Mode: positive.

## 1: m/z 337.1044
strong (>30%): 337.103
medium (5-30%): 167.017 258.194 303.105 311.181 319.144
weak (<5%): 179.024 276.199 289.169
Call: Tentative composition C18H18NaO5+. This ion alone may not settle the call. Retention time: 82 s.

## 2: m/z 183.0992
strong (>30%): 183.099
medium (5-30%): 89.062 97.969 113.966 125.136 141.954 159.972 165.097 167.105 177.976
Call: Reads as inorganic or metal-containing ion. A better scan would help confirm this. (p = 0.74). Retention time: 89 s.

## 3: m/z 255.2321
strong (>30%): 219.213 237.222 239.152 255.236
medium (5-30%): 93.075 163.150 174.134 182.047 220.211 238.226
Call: Ion C16H31O2+, likely [M+H]+ of C16H30O2; structure open. Some main peaks are unassigned, so the spectrum may be mixed. Retention time: 93 s.

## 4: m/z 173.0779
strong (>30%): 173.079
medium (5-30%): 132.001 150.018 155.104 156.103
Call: Tentative composition C6H14NaO4+. A better scan would help confirm this. Retention time: 93 s.

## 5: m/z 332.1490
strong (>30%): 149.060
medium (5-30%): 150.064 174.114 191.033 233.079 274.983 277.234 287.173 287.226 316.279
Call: Tentative composition C18H22NO5+. (p = 0.86). Retention time: 93 s.
Assigned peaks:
149.060 C9H9O2+
174.114 C8H16NO3+

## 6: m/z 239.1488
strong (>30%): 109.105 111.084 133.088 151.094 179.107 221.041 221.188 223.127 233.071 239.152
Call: Tentative composition C10H23O6+. A better scan would help confirm this. Some main peaks are unassigned, so the spectrum may be mixed. Retention time: 94 s.

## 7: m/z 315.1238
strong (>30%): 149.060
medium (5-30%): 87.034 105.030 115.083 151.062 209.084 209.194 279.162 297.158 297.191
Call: Ion C18H19O5+, likely [M+H]+ of C18H18O5; structure open. A better scan would help confirm this. (p = 0.82). Retention time: 96 s.
Assigned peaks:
149.060 C9H9O2+
Structure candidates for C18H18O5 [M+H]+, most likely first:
Diethylene glycol dibenzoate, O=C(OCCOCCOC(=O)c1ccccc1)c1ccccc1, p=24%
other, p=76%

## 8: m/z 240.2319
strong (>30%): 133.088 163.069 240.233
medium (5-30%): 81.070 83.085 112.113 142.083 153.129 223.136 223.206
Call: Ion C15H30NO+, likely [M+H]+ of C15H29NO; structure open. Retention time: 104 s.

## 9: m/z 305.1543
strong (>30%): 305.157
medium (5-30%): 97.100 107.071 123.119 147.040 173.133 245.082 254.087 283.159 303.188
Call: Low-mass fragments fit 173.133 C13H17+, 107.071 C4H11O3+. Retention time: 104 s.

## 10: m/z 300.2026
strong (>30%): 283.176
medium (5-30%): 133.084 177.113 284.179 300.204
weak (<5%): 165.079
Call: No confident match or formula. Retention time: 123 s.

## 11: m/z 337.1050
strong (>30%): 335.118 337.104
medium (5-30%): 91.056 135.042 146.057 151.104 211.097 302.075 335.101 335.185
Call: Tentative composition C18H18NaO5+. This ion alone may not settle the call. Retention time: 129 s.

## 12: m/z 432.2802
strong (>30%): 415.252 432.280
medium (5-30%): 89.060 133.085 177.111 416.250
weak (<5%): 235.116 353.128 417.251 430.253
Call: Tentative composition C18H42NO10+. This ion alone may not settle the call. Retention time: 130 s.

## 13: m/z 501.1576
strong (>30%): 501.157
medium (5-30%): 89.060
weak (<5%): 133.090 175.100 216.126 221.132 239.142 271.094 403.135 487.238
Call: Tentative composition C20H30NaO13+. A better scan would help confirm this. Retention time: 134 s.

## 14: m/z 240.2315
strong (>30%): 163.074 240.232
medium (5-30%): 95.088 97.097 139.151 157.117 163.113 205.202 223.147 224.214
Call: Tentative composition C15H30NO+. A better scan would help confirm this. Some main peaks are unassigned, so the spectrum may be mixed. Retention time: 141 s.

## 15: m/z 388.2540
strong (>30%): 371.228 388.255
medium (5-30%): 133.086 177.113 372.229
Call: [M+NH4]+ of C16H34O9, probably Octaethylene glycol, OCCOCCOCCOCCOCCOCCOCCOCCO. Likely class: Organooxygen compounds. (p = 0.89). Retention time: 142 s.
Assigned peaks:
133.086 C6H13O3+ from *CCOCCOCCO
177.113 C8H17O4+ from *CCOCCOCCOCCO
371.228 C16H35O9+ loss of NH3
388.255 precursor
Structure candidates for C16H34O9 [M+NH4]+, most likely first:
Octaethylene glycol, OCCOCCOCCOCCOCCOCCOCCOCCO, p=89%
other, p=11%

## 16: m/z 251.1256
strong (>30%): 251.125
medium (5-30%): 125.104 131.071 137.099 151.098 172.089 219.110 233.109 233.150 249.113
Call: Tentative composition C12H20NaO4+. A better scan would help confirm this. Retention time: 143 s.

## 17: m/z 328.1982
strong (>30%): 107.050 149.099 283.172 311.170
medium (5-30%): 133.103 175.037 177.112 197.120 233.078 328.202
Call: Low-mass fragments fit 133.103 C10H13+. Retention time: 146 s.

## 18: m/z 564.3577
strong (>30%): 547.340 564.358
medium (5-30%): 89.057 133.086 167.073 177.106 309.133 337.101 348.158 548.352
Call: Tentative composition C24H54NO13+. A better scan would help confirm this. Retention time: 147 s.

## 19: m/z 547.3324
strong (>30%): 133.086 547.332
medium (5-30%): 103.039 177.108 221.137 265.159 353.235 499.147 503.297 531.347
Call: Tentative composition C24H51O13+. A better scan would help confirm this. Retention time: 149 s.

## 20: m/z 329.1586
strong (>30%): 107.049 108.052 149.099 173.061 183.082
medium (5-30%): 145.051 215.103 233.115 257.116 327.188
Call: The ion is C16H25O7+. A better scan would help confirm this. Retention time: 153 s.

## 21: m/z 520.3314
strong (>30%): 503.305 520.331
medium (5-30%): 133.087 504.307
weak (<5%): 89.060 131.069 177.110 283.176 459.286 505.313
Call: [M+NH4]+ of C22H46O12, probably undecaethylene glycol, OCCOCCOCCOCCOCCOCCOCCOCCOCCOCCOCCO. Likely class: Organooxygen compounds. (p = 0.83). Retention time: 153 s.
Assigned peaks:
89.060 C4H9O2+ from *CCOCCO
133.087 C6H13O3+ from *CCOCCOCCO
283.176 C12H27O7+ from *OCCOCCOCCOCCOCCOCCO
503.305 C22H47O12+ loss of NH3
520.331 precursor
Structure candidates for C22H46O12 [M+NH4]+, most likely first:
undecaethylene glycol, OCCOCCOCCOCCOCCOCCOCCOCCOCCOCCOCCO, p=83%
other, p=17%

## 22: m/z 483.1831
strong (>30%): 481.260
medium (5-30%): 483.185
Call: The ion is C21H32NaO11+. This ion alone may not settle the call. Some main peaks are unassigned, so the spectrum may be mixed. Retention time: 154 s.

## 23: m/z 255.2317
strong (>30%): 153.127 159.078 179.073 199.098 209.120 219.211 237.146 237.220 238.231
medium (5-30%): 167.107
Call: Ion C16H31O2+, likely [M+H]+ of C16H30O2; structure open. Some main peaks are unassigned, so the spectrum may be mixed. Retention time: 156 s.

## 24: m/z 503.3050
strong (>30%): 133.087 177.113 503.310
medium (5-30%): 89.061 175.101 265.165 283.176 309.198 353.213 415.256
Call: [M+H]+ of C22H46O12, probably undecaethylene glycol, OCCOCCOCCOCCOCCOCCOCCOCCOCCOCCOCCO. Likely class: Organooxygen compounds. (p = 0.83). Retention time: 158 s.
Assigned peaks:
89.061 C4H9O2+ from *CCOCCO
133.087 C6H13O3+ from *CCOCCOCCO
177.113 C8H17O4+ from *CCOCCOCCOCCO
265.165 C12H25O6+ from *CCOCCOCCOCCOCCOCCO
283.176 C12H27O7+ from *OCCOCCOCCOCCOCCOCCO
415.256 C18H39O10+ from *OCCOCCOCCOCCOCCOCCOCCOCCOCCO
503.310 precursor
Structure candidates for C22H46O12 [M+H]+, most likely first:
undecaethylene glycol, OCCOCCOCCOCCOCCOCCOCCOCCOCCOCCOCCO, p=83%
other, p=17%

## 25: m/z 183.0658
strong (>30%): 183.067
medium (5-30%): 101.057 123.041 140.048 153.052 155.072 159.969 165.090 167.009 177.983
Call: Ion C9H11O4+, likely [M+H]+ of C9H10O4; structure open. Retention time: 158 s.

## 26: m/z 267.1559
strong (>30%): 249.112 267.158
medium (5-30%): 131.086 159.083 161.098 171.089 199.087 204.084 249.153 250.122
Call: The ion is C13H24NaO4+. A better scan would help confirm this. Some main peaks are unassigned, so the spectrum may be mixed. Retention time: 158 s.

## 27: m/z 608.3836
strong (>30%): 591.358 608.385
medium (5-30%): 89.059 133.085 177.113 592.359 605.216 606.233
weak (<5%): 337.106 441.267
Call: Tentative composition C26H58NO14+. Likely class: Organooxygen compounds. (p = 0.84). Retention time: 161 s.
Assigned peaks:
89.059 C4H9O2+
177.113 C8H17O4+
591.358 C26H55O14+ loss of NH3
592.359 C25H54NO14+ loss of CH4
608.385 precursor

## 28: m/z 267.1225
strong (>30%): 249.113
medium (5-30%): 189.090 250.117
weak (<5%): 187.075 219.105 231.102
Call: Ion C14H19O5+, likely [M+H]+ of C14H18O5; structure open. A better scan would help confirm this. (p = 0.74). Retention time: 161 s.
Assigned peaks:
187.075 C12H11O2+ loss of C2H8O3
189.090 C12H13O2+ loss of C2H6O3
231.102 C14H15O3+ loss of 2 H2O
249.113 C14H17O4+ loss of H2O

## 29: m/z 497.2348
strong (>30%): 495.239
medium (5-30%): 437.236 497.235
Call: Tentative composition C20H42KO11+. This ion alone may not settle the call. Some main peaks are unassigned, so the spectrum may be mixed. Retention time: 161 s.

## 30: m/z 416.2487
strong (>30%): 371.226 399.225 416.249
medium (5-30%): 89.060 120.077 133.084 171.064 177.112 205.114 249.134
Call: Ion C17H38NO10+, likely [M+NH4]+ of C17H34O10; structure open. A better scan would help confirm this. (p = 0.74). Retention time: 164 s.
Assigned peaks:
89.060 C4H9O2+
177.112 C8H17O4+
399.225 C17H35O10+ loss of NH3
416.249 precursor
Structure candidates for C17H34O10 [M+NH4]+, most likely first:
O=COCCOCCOCCOCCOCCOCCOCCOCCO (in silico), p=14%
other, p=86%

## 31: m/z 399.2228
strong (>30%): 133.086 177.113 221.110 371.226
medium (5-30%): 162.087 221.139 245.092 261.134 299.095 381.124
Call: Tentative composition C17H35O10+. Retention time: 165 s.

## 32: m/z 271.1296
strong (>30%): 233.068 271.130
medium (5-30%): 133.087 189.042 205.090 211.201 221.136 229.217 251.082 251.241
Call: Unassigned. Retention time: 166 s.

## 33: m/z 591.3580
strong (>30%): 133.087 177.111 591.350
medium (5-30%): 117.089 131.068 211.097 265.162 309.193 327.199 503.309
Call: Not annotated. Retention time: 166 s.

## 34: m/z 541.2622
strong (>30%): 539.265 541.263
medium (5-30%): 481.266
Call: Tentative composition C22H46KO12+. This ion alone may not settle the call. Some main peaks are unassigned, so the spectrum may be mixed. Retention time: 167 s.

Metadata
Species: Homo sapiens
Acquired on: maXis
Preparation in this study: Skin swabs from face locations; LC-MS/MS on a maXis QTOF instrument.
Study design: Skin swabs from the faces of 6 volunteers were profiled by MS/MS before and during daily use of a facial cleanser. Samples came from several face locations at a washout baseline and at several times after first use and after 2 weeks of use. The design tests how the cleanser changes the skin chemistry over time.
Sample metadata: material: facial skin swab; time: day 1, 24 hours after first use; treatment: Colgate facial cleanser
Project: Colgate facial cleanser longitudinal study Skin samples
Tags: Facial cleanser, skin, temporal
